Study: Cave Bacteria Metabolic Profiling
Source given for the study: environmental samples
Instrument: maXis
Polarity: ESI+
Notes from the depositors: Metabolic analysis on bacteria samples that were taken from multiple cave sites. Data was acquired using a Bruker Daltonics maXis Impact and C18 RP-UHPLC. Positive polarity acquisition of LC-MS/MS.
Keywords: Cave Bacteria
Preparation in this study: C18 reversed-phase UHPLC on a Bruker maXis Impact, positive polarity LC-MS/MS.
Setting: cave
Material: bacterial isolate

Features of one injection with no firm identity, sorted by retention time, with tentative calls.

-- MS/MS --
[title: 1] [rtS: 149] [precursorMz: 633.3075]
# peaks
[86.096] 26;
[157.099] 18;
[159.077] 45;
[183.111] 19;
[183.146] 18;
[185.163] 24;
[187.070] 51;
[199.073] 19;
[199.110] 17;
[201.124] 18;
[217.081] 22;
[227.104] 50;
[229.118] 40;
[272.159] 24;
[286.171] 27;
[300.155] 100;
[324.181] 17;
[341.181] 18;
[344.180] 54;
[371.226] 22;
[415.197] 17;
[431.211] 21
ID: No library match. No formula scored well. Small ions: 86.096 C5H12N+. Possible markers: 86.096 (leucine or isoleucine immonium).

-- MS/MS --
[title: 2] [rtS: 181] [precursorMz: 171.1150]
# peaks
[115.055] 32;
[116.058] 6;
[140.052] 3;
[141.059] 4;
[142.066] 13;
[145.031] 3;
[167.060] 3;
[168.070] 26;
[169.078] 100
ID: Best ion formula, uncertain: C8H15N2O2+. Much of the strong signal is not assigned to this ion.

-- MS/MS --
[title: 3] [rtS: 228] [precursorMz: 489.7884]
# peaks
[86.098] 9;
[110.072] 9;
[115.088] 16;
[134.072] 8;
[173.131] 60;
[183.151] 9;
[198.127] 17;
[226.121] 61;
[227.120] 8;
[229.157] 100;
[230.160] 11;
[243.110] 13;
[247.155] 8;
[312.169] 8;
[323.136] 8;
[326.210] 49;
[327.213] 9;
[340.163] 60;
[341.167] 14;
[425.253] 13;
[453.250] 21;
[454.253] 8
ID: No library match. No formula scored well. Small ions: 115.088 C5H11N2O+, 86.098 C5H12N+.

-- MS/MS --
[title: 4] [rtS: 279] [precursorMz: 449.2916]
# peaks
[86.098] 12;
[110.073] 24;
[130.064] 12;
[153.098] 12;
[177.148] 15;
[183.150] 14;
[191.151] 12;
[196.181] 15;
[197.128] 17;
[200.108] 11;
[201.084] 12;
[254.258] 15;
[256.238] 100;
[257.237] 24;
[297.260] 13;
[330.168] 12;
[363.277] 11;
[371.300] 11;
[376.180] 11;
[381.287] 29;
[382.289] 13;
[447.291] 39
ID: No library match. No formula scored well. Small ions: 86.098 C5H12N+.

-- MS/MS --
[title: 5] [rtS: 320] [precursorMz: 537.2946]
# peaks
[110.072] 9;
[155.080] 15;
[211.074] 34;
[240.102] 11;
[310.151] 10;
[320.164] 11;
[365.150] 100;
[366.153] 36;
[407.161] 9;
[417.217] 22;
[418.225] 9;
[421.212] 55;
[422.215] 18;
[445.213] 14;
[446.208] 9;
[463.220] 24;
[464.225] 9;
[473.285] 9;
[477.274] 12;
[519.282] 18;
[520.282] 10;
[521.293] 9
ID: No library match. No formula scored well. Mass differences fit H2O to 519.282, C2H4O2 to 477.274.

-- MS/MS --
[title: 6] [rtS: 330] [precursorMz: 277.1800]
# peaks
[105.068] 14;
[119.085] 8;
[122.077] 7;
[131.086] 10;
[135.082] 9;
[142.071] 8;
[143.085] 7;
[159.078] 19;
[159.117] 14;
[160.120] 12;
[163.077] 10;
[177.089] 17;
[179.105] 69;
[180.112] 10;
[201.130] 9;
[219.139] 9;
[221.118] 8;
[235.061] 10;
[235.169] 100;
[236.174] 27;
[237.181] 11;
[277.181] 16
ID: Fragments: 235.169 C15H23O2+, 179.105 C11H15O2+. Likely formula C17H24O3 ([M+H]+, ion C17H25O3+). Confidence 0.74.
Possible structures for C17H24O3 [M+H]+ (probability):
  C=C1C(C2C(CCC(C)=O)C2(C)C)=CCC1OC(C)=O: 0.14
  none of these: 0.86

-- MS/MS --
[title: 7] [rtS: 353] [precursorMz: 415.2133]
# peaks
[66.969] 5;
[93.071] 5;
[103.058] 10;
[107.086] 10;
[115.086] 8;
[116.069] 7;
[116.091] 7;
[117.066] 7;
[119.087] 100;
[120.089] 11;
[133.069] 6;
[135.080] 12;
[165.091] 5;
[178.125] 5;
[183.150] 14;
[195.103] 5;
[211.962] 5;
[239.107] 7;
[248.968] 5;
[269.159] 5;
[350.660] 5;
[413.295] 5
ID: Fragments: 239.107 C16H15O2+, 195.103 C11H15O3+, 135.080 C9H11O+, 119.087 C9H11+, 107.086 C8H11+, 93.071 C7H9+. Likely formula C24H30O6 ([M+H]+, ion C24H31O6+). Confidence 0.71.

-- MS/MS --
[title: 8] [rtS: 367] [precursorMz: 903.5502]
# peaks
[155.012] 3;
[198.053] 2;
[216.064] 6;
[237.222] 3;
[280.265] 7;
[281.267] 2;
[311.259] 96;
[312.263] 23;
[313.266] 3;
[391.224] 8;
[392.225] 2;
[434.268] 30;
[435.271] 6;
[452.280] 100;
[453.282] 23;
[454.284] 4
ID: Best ion formula, uncertain: C42H85N2O14P2+. Likely class: Glycerophospholipids. Confidence 0.82.

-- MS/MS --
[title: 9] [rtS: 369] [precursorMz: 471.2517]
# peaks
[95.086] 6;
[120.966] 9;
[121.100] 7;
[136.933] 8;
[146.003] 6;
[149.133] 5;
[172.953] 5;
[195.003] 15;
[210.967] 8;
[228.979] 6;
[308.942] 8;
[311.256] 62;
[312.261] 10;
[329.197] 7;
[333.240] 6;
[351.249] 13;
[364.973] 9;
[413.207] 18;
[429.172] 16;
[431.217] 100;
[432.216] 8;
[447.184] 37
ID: Best ion formula, uncertain: C22H41NaO7P+. Another ion of the same compound would help confirm this. Confidence 0.61.

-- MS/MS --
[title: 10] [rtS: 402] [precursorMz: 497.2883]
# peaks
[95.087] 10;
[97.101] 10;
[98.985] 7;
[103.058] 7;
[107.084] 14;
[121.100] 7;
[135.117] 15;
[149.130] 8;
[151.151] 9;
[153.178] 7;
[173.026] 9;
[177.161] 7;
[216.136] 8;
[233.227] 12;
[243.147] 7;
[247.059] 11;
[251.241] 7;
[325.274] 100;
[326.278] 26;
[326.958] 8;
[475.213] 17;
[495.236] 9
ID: Peaks explained: 325.274 C20H37O3+, 233.227 C17H29+, 135.117 C10H15+, 107.084 C8H11+. Tentatively the lipid LPG 17:1 (C23H45O9P, [M+H]+). Confidence 0.65.

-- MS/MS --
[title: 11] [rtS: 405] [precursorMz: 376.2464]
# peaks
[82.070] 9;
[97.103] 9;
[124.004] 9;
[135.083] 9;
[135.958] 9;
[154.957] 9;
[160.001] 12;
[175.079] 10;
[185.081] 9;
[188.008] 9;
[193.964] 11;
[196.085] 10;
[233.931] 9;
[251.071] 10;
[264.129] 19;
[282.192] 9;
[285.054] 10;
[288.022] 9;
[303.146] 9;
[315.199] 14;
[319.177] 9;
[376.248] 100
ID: Ion formula C20H35NNaO4+; adduct and structure open. Another ion of the same compound would help confirm this.

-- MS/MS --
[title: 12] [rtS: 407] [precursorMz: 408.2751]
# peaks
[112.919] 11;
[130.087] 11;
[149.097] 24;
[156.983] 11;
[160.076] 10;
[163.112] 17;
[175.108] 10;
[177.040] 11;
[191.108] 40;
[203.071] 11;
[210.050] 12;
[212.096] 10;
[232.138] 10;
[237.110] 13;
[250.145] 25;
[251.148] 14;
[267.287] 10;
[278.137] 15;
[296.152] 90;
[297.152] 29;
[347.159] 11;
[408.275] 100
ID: Main product ions: 296.152 C15H22NO5+, 278.137 C15H20NO4+, 250.145 C14H20NO3+, 191.108 C12H15O2+, 163.112 C11H15O+, 149.097 C10H13O+. Likely formula C23H37NO5 ([M+H]+, ion C23H38NO5+). Confidence 0.78.
Possible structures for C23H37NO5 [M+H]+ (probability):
  CCCCCCCCOC(=O)Nc1cc(C(C)(C)C)c(O)c(C(C)(C)C(=O)O)c1 (in silico): 0.15
  CC(=O)NC1C=C(C(C)(C)C)C(C(=O)OC(C)(C)C)=C(C(=O)OC(C)(C)C)C1C: 0.03
  none of these: 0.82

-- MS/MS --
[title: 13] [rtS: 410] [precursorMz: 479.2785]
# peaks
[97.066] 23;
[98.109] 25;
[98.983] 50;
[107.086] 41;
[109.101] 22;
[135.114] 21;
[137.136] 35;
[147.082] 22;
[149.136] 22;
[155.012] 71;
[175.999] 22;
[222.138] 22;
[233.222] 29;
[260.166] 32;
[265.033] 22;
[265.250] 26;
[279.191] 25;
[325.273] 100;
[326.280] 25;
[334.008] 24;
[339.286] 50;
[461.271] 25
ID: Tentatively the lipid LPG 17:1 (C23H45O9P, [M+H-H2O]+). Another ion of the same compound would help confirm this. Confidence 0.53.

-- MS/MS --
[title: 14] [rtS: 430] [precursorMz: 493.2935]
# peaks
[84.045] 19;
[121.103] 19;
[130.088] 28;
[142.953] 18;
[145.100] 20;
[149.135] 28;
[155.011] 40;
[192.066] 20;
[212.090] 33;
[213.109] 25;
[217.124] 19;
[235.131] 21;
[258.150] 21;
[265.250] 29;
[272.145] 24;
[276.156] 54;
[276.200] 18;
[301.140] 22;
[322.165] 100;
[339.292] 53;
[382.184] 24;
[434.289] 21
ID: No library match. No formula scored well. Small ions: 130.088 C6H12NO2+, 121.103 C9H13+.

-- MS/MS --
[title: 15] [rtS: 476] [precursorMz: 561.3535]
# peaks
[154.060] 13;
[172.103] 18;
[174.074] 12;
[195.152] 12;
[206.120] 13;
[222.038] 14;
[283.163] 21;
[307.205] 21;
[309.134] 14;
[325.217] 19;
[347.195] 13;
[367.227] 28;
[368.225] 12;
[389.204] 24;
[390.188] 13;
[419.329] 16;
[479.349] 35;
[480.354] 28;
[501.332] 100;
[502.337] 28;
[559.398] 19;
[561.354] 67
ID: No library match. No formula scored well. Mass differences fit C2H4O2 to 501.332.

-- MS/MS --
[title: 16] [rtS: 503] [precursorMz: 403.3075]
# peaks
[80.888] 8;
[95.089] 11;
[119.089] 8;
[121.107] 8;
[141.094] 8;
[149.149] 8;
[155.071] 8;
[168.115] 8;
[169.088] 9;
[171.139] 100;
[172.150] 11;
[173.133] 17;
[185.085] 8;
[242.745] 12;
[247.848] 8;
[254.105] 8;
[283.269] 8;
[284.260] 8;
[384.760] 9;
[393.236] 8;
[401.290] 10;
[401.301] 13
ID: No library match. Formula candidates: C22H43O6+, score 0.09.

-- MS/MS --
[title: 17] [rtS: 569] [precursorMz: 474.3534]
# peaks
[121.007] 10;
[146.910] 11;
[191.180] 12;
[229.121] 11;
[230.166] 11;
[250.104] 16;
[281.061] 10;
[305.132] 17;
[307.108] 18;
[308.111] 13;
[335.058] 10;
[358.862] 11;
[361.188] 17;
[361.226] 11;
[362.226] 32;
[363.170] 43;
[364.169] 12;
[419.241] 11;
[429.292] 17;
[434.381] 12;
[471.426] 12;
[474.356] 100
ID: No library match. No formula scored well.
